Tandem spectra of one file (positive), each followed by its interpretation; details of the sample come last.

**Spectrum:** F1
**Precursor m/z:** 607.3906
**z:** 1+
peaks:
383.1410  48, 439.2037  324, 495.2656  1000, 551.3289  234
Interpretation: Ion C38H56O4P+, likely [M+H]+ of C38H55O4P; structure open. It comes off at 59.4 min.
Fragment ions: 551.3289 C34H48O4P+ (loss of C4H8); 495.2656 C30H40O4P+; 439.2037 C26H32O4P+; 383.1410 C22H24O4P+
Possible structures for C38H55O4P [M+H]+ (probability): 0.16 CC(C)(C)c1ccc(OP(=O)(Oc2ccc(C(C)(C)C)cc2C(C)(C)C)Oc2ccc(C(C)(C)C)cc2C(C)(C)C)cc1 (in silico); 0.04 (2-tert-butylphenyl) bis(2,4-ditert-butylphenyl) phosphate, CC(C)(C)c1ccc(OP(=O)(Oc2ccccc2C(C)(C)C)Oc2ccc(C(C)(C)C)cc2C(C)(C)C)c(C(C)(C)C)c1; 0.80 not listed

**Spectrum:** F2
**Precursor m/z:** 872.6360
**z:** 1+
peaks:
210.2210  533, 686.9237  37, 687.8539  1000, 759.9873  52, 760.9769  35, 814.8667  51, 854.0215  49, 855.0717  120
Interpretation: Best ion formula, uncertain: C48H91NO10P+. This scan alone may not settle the call. Some main peaks are unassigned, so the spectrum may be mixed. It comes off at 60.1 min.

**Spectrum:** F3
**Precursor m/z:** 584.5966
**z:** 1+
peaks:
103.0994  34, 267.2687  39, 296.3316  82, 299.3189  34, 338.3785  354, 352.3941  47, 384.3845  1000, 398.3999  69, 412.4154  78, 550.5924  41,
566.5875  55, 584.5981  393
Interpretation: Best ion formula, uncertain: C37H78NO3+. It comes off at 59.9 min.
Fragment ions: 584.5981 C37H78NO3+ precursor; 566.5875 C37H76NO2+ (loss of H2O); 412.4154 C26H54NO2+; 398.3999 C25H52NO2+; 384.3845 C24H50NO2+; 352.3941 C24H50N+; 338.3785 C23H48N+; 296.3316 C20H42N+

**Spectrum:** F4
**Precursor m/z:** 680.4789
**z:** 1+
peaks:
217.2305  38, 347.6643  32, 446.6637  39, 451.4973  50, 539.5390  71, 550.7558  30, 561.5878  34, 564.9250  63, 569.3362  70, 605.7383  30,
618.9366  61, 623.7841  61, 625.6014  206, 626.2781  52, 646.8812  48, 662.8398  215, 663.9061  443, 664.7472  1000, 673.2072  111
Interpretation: Best ion formula, uncertain: C42H67NO4P+. Another ion of the same compound would help confirm this. Some main peaks are unassigned, so the spectrum may be mixed. It comes off at 59.3 min.

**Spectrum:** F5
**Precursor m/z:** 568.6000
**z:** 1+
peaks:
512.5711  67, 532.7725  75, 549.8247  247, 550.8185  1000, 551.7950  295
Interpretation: Likely inorganic or metal-containing ion. This scan alone may not settle the call. It comes off at 59.2 min.

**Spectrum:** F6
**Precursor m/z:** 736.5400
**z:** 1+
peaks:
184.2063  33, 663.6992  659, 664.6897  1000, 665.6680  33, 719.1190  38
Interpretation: Best ion formula, uncertain: C51H71NNaO+. Some main peaks are unassigned, so the spectrum may be mixed. It comes off at 59.7 min.

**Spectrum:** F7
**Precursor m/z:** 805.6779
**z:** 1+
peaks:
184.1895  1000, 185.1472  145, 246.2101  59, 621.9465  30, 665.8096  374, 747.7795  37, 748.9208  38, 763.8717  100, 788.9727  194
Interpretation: Best ion formula, uncertain: C45H94N2O7P+. This scan alone may not settle the call. Some main peaks are unassigned, so the spectrum may be mixed. It comes off at 60.1 min.

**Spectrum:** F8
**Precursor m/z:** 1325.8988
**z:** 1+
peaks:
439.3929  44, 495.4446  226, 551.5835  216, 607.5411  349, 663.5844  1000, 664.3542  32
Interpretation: Best ion formula, uncertain: C84H127O8P2+. Another ion of the same compound would help confirm this. Some main peaks are unassigned, so the spectrum may be mixed. It comes off at 59.4 min.

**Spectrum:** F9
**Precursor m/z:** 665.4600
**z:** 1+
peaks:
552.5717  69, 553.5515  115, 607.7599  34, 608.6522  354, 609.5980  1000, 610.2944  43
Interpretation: Ion formula C42H64O4P+; adduct and structure open. What was isolated is the M+2 isotope of that ion. It comes off at 59.3 min.

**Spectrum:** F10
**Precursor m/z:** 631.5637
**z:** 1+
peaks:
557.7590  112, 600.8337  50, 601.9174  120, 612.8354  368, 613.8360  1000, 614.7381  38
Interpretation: Likely inorganic or metal-containing ion. It comes off at 59.9 min.

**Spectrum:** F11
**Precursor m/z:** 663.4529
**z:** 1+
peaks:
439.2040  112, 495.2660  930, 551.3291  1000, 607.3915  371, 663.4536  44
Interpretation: [M+H]+ of C42H63O4P, probably Tris(2,4-di-tert-butylphenyl)phosphate, CC(C)(C)c1ccc(OP(=O)(Oc2ccc(C(C)(C)C)cc2C(C)(C)C)Oc2ccc(C(C)(C)C)cc2C(C)(C)C)c(C(C)(C)C)c1. It comes off at 59.3 min.
Fragment ions: 663.4536 C42H64O4P+ precursor; 607.3915 C38H56O4P+ (loss of C4H8); 551.3291 C34H48O4P+; 495.2660 C30H40O4P+; 439.2040 C26H32O4P+
Possible structures for C42H63O4P [M+H]+ (probability): 0.80 Tris(2,4-di-tert-butylphenyl)phosphate, CC(C)(C)c1ccc(OP(=O)(Oc2ccc(C(C)(C)C)cc2C(C)(C)C)Oc2ccc(C(C)(C)C)cc2C(C)(C)C)c(C(C)(C)C)c1; 0.04 tris(3,5-ditert-butylphenyl) phosphate, CC(C)(C)c1cc(OP(=O)(Oc2cc(C(C)(C)C)cc(C(C)(C)C)c2)Oc2cc(C(C)(C)C)cc(C(C)(C)C)c2)cc(C(C)(C)C)c1; 0.16 not listed

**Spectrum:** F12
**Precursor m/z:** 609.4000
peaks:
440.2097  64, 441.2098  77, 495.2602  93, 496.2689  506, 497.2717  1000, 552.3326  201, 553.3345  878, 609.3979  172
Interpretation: Tentative formulas, best first: C34H57O9+ (score 0.19, explains 77%). It comes off at 59.5 min.

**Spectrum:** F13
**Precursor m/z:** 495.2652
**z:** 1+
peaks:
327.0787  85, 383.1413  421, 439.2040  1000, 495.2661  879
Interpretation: [M+H]+ of C30H39O4P; best candidate, uncertain: tris(4-tert-butylphenyl) phosphate, CC(C)(C)c1ccc(OP(=O)(Oc2ccc(C(C)(C)C)cc2)Oc2ccc(C(C)(C)C)cc2)cc1. It comes off at 59.4 min.
Fragment ions: 495.2661 C30H40O4P+ precursor; 439.2040 C26H32O4P+ (loss of C4H8); 383.1413 C22H24O4P+; 327.0787 C18H16O4P+
Possible structures for C30H39O4P [M+H]+ (probability): 0.53 tris(4-tert-butylphenyl) phosphate, CC(C)(C)c1ccc(OP(=O)(Oc2ccc(C(C)(C)C)cc2)Oc2ccc(C(C)(C)C)cc2)cc1; 0.09 Tris(tert-butylphenyl) phosphate, CC(C)(C)c1ccccc1OP(=O)(Oc1ccccc1C(C)(C)C)Oc1ccccc1C(C)(C)C; 0.06 tris[4-(2-methylpropyl)phenyl] phosphate, CC(C)Cc1ccc(OP(=O)(Oc2ccc(CC(C)C)cc2)Oc2ccc(CC(C)C)cc2)cc1; 0.32 not listed

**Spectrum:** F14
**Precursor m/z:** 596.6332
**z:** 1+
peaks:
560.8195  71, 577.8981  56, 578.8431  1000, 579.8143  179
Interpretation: Best ion formula, uncertain: C39H82NO2+. This scan alone may not settle the call. It comes off at 60.0 min.

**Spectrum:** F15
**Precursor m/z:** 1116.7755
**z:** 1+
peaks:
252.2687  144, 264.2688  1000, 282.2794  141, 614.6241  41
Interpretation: Tentatively iGb3Cer d18:1/24:1, CCCCCCCCC=CCCCCCCCCCCCCCC(=O)NC(COC1OC(CO)C(OC2OC(CO)C(O)C(OC3OC(CO)C(O)C(O)C3O)C2O)C(O)C1O)C(O)C=CCCCCCCCCCCCCC or a related isomer (C60H111NO18, [M+H-H2O]+). Likely class: Sphingolipids. It comes off at 59.8 min.
Fragment ions: 614.6241 C42H80NO+; 282.2794 C18H36NO+; 264.2688 C18H34N+; 252.2687 C17H34N+

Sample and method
Sample origin: Homo sapiens
Instrument: LTQ Orbitrap Velos
Method: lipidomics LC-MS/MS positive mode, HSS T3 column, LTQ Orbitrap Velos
Material: primary human airway epithelial cells
Time: 12 h
Treatment: icMERS-CoV infection
Data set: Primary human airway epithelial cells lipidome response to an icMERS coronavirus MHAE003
